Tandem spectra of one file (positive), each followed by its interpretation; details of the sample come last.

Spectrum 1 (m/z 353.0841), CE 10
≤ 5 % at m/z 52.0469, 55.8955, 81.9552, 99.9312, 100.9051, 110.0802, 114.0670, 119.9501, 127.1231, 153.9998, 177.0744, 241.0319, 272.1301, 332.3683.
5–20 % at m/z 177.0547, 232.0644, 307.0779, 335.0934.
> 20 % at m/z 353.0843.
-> Losses from the precursor: CH2O2 to 307.0779. Small ions: 127.1231 C7H15N2+.

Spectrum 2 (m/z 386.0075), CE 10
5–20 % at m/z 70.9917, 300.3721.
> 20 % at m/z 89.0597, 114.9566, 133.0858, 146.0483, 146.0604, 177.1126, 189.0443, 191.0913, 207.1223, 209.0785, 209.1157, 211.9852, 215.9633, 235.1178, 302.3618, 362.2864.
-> Small ions: 133.0858 C6H13O3+, 89.0597 C4H9O2+. Possible markers: 133.0858 (polyethylene glycol unit), 89.0597 (polyethylene glycol unit).

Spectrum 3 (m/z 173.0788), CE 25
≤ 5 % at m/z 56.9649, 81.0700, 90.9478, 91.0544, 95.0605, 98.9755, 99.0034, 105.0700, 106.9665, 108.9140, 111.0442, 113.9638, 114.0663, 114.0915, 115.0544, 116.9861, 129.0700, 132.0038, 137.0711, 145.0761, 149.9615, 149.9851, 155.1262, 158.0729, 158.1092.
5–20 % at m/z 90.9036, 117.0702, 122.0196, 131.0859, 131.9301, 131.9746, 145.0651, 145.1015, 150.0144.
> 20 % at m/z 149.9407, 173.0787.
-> Tentative composition C6H14NaO4+. This spectrum alone may not be enough to confirm it.

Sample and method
Study organism: Homo sapiens
Study: Recurrent unidentified spectra of human urine (consensus spectra)
